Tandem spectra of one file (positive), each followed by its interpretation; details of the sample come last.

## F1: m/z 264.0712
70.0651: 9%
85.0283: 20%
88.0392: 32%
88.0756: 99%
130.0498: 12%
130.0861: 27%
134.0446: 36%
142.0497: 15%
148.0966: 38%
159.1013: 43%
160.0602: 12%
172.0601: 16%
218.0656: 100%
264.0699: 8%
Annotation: Mass differences fit CH2O2 to 218.0656, C6H8O6 to 88.0392. [M+H]+ of C9H13NO8; best candidate, uncertain: 2-[bis(carboxymethyl)amino]pentanedioic acid, O=C(O)CCC(C(=O)O)N(CC(=O)O)CC(=O)O. Retention 0.4 min.
Possible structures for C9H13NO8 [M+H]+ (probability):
- 2-[bis(carboxymethyl)amino]pentanedioic acid, O=C(O)CCC(C(=O)O)N(CC(=O)O)CC(=O)O 0.65
- 2-[bis(formyloxymethyl)amino]pentanedioic acid, O=COCN(COC=O)C(CCC(=O)O)C(=O)O 0.06
- 2-[bis(carboxymethyl)amino]-4-formyloxybutanoic acid, O=COCCC(C(=O)O)N(CC(=O)O)CC(=O)O 0.04
- other 0.25

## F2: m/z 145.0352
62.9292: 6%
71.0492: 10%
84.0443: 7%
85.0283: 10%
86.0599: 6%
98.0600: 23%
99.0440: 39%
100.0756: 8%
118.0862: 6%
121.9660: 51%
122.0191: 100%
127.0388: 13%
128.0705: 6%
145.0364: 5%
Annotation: By mass alone: 99.0440 C5H7O2+, 85.0283 C4H5O2+, 71.0492 C4H7O+. Retention 0.4 min.

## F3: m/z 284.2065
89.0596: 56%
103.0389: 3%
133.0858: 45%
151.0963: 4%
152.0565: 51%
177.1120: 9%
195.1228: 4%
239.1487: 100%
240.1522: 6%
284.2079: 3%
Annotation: Mass differences fit C2H7N to 239.1487. Fragment formulas: 239.1487 C10H23O6+, 89.0596 C4H9O2+. Ion formula probably C12H30NO6+. Retention 0.4 min.
Possible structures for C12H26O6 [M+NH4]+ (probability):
- 3,6,9,12,15-Pentaoxaheptadecan-1-ol, CCOCCOCCOCCOCCOCCO 0.26
- other 0.74

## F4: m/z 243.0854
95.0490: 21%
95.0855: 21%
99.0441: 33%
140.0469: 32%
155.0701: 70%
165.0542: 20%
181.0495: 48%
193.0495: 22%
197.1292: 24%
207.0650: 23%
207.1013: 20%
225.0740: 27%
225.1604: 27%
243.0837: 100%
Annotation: Mass differences fit H2O to 225.0740, 2 H2O to 207.0650. By mass alone: 155.0701 C8H11O3+, 99.0441 C5H7O2+, 95.0855 C7H11+. Retention 0.5 min.

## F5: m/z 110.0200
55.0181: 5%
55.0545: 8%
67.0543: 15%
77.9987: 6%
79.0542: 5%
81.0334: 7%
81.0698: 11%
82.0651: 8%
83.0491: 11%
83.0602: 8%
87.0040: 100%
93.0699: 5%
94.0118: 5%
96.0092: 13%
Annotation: Probably not a sample metabolite as such: magnesium adduct ion, MgC2H4N3O+. This scan alone may not settle the call. Retention 0.4 min.

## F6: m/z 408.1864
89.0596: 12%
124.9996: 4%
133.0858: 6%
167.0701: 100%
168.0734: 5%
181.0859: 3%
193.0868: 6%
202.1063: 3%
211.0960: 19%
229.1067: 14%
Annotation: [M+NH4]+ of C17H26O10; a weak lead is COc1cc(CC(O)CO)cc(OC)c1OC1OC(CO)C(O)C(O)C1O or something close to it. Retention 0.6 min.
Possible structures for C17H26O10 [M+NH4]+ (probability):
- COc1cc(CC(O)CO)cc(OC)c1OC1OC(CO)C(O)C(O)C1O 0.52
- Todatriol glucoside, COc1cc(CC(O)COC2OC(CO)C(O)C(O)C2O)cc(O)c1OC 0.10
- COc1cc(CC(O)COC2OC(CO)C(O)C(O)C2O)cc(OC)c1O 0.06
- other 0.32

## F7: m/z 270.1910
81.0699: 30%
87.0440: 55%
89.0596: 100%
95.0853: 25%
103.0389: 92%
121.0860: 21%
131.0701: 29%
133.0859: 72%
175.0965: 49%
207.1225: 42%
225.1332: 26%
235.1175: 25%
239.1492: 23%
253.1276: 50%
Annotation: Mass differences fit CH5N to 239.1492, C2H7N to 225.1332. Ion formula probably C11H28NO6+. Another ion of the same compound would help confirm this. Retention 0.5 min.

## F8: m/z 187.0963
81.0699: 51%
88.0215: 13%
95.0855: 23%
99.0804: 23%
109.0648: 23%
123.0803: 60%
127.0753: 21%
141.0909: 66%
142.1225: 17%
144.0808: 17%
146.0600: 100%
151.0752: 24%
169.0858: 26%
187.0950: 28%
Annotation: Mass differences fit H2O to 169.0858, 2 H2O to 151.0752, CH2O2 to 141.0909, CH2O2 + H2O to 123.0803. Ion C9H15O4+, likely [M+H]+ of C9H14O4; structure open. Retention 0.6 min.

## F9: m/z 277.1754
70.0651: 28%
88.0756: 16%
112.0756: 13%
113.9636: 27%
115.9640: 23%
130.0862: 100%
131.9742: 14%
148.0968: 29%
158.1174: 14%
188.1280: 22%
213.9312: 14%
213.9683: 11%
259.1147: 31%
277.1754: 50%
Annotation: Assigned ions: 148.0968 C6H14NO3+, 130.0862 C6H12NO2+. Ion formula probably C12H25N2O5+. Likely class: Carboxylic acids and derivatives. Retention 0.5 min.

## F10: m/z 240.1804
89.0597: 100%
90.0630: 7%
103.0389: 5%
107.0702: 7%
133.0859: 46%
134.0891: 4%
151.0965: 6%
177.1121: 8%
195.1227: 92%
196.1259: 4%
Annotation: Mass differences fit C2H7N to 195.1227. Peaks explained: 195.1227 C8H19O5+, 177.1121 C8H17O4+, 89.0597 C4H9O2+. [M+NH4]+ of C10H22O5, probably 3,6,9,12-Tetraoxatetradecan-1-ol, CCOCCOCCOCCOCCO. Likely class: Organooxygen compounds. Retention 0.5 min.
Possible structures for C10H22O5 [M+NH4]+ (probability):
- 3,6,9,12-Tetraoxatetradecan-1-ol, CCOCCOCCOCCOCCO 0.73
- other 0.27

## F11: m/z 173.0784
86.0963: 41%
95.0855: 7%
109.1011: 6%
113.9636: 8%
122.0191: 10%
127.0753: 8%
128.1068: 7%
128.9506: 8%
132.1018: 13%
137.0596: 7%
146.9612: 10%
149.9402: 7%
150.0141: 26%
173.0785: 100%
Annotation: No annotation. Retention 0.4 min.

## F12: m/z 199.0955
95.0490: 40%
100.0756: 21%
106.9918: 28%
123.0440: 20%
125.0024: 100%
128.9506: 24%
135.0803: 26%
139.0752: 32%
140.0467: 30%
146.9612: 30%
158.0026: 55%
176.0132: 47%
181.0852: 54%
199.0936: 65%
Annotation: Mass differences fit H2O to 181.0852, C2H4O2 to 139.0752, CH2O2 + H2O to 135.0803. By mass alone: 139.0752 C8H11O2+, 135.0803 C9H11O+, 95.0490 C6H7O+. Retention 0.5 min.

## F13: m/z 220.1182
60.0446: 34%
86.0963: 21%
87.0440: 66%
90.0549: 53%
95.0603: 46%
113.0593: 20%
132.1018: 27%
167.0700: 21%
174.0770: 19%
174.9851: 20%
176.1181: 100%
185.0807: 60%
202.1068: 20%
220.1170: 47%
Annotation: Mass differences fit H2O to 202.1068, H2O + NH3 to 185.0807, C2H6O to 174.0770. Composition C9H18NO5+; not identified further. Retention 0.6 min.

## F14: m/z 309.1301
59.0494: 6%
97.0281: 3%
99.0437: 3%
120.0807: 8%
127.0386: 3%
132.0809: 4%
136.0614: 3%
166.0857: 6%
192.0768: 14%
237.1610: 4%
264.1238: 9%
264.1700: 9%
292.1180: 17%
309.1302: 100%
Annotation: Ion formula probably C12H17N6O4+. Another ion of the same compound would help confirm this. Retention 0.5 min.

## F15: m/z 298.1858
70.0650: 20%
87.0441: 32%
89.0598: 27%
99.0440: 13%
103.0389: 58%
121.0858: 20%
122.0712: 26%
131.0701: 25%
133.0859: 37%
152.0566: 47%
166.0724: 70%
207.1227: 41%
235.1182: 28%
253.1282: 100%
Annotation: Mass differences fit C2H7N to 253.1282, C3H9NO2 to 207.1227. Ion C12H28NO7+, likely [M+NH4]+ of C12H24O7; structure open. This scan alone may not settle the call. Retention 0.4 min.
Possible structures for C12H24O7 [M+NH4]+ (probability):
- CCOC(=O)COCCOCCOCCOCCO 0.43
- other 0.57

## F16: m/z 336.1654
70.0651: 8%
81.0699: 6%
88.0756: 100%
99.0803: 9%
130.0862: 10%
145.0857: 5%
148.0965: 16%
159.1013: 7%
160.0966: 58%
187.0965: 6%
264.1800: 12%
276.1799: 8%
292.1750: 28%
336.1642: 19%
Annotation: Mass differences fit CO2 to 292.1750. Ion formula probably C14H26NO8+. Retention 0.5 min.

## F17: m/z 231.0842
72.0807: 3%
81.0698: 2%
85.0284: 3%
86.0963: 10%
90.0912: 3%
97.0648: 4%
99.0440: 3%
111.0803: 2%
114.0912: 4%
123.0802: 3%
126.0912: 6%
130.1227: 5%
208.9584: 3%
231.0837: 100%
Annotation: By mass alone: 126.0912 C7H12NO+, 123.0802 C8H11O+, 72.0807 C4H10N+. Retention 0.5 min.

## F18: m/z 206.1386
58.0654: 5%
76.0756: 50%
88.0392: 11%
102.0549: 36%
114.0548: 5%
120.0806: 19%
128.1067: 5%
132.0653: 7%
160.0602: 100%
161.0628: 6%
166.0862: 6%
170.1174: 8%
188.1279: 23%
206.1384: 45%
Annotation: Mass differences fit H2O to 188.1279. [M+H]+ of C9H19NO4, probably Dexpanthenol, CC(C)(CO)C(O)C(=O)NCCCO. Retention 0.5 min.
Possible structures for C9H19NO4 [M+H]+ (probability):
- Dexpanthenol, CC(C)(CO)C(O)C(=O)NCCCO 0.76
- other 0.24

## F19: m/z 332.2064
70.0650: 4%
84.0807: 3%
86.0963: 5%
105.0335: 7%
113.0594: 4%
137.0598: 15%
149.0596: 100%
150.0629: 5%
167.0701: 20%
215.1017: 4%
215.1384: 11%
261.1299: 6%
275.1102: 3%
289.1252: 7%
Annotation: Ion C16H30NO6+, likely [M+NH4]+ of C16H26O6; structure open. This scan alone may not settle the call. Retention 0.6 min.

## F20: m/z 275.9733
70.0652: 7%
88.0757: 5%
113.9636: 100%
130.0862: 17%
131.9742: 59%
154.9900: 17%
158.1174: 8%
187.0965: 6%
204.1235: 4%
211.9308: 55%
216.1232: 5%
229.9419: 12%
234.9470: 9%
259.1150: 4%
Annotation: Likely inorganic or metal-containing ion. Retention 0.5 min.

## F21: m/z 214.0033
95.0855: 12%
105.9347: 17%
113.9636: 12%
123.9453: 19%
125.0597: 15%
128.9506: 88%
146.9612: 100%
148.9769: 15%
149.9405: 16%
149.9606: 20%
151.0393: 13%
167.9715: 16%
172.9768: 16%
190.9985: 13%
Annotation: Likely inorganic or metal-containing ion. Retention 0.5 min.

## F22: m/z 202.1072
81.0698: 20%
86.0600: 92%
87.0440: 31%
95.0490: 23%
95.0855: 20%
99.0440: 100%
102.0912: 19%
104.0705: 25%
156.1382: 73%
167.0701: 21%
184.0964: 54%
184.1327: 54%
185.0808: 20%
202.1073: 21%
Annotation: Mass differences fit NH3 to 185.0808, H2O to 184.0964, H2O + NH3 to 167.0701. Main product ions: 184.0964 C9H14NO3+, 104.0705 C4H10NO2+, 99.0440 C5H7O2+, 95.0490 C6H7O+, 87.0440 C4H7O2+, 86.0600 C4H8NO+. [M+H]+ of C9H15NO4, probably 4-(4-oxopentanoylamino)butanoic acid, CC(=O)CCC(=O)NCCCC(=O)O. Retention 0.6 min.
Possible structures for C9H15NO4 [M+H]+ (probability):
- 4-(4-oxopentanoylamino)butanoic acid, CC(=O)CCC(=O)NCCCC(=O)O 0.72
- other 0.28

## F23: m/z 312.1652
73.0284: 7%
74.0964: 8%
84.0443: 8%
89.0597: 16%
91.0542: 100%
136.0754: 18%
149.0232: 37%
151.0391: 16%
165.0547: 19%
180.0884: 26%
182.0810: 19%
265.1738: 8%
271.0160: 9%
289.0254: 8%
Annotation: Ion formula probably C12H26NO8+. This scan alone may not settle the call. Retention 0.5 min.

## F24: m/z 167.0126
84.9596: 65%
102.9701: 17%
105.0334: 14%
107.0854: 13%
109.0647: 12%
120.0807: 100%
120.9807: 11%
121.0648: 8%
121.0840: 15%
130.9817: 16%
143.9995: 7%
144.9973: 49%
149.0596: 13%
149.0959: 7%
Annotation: Likely inorganic or metal-containing ion. This scan alone may not settle the call. Retention 0.6 min.

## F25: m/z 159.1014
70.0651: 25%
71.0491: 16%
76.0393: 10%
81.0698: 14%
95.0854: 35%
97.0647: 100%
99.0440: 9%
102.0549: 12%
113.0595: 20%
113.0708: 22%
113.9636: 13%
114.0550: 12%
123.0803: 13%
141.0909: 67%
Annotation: Mass differences fit H2O to 141.0909, 2 H2O to 123.0803, C2H6O to 113.0595, CH2O2 + H2O to 95.0854. By mass alone: 141.0909 C8H13O2+, 97.0647 C6H9O+, 95.0854 C7H11+. Retention 0.5 min.

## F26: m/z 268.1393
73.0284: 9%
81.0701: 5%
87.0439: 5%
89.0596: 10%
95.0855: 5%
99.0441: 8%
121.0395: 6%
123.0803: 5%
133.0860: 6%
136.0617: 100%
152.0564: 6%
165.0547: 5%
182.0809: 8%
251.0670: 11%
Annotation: Ion formula probably C10H22NO7+. This scan alone may not settle the call. Retention 0.5 min.

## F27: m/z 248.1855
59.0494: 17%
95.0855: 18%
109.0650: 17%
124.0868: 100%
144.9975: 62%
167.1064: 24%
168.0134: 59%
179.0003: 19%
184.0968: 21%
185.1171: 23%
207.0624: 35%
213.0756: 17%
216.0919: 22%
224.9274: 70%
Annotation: Ion formula probably C12H26NO4+. This scan alone may not settle the call. Much of the strong signal is not assigned to this ion. Retention 0.6 min.

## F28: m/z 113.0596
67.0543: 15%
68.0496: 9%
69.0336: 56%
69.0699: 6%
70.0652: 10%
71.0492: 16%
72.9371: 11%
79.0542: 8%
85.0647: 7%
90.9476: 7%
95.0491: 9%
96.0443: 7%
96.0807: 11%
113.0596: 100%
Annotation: Mass differences fit H2O to 95.0491, CO to 85.0647, C2H2O to 71.0492, CH2O2 to 67.0543. By mass alone: 71.0492 C4H7O+, 69.0336 C4H5O+, 67.0543 C5H7+. Retention 0.6 min.

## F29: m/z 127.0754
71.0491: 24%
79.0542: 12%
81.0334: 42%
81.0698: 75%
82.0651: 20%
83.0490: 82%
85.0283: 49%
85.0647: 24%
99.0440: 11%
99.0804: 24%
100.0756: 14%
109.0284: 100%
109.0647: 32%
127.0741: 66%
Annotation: Mass differences fit H2O to 109.0647, C3H6 to 85.0283, CH2O2 to 81.0698, C2H6O to 81.0334. Fragment formulas: 109.0647 C7H9O+, 85.0283 C4H5O2+, 83.0490 C5H7O+, 81.0698 C6H9+, 81.0334 C5H5O+, 71.0491 C4H7O+. Ion C7H11O2+, likely [M+H]+ of C7H10O2; structure open. Retention 0.5 min.

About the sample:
Source given for the study: built environment
MS platform: Q Exactive
Preparation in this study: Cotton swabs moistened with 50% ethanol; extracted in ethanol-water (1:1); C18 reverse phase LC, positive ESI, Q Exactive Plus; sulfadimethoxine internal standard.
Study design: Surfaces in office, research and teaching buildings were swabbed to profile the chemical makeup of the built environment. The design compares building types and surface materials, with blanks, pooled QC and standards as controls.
Surface location: couch_Rarmrest
Setting: office building
Method: C18 positive ESI Q Exactive Plus
Extract: 50% ethanol
Material: wood surface swab
Study: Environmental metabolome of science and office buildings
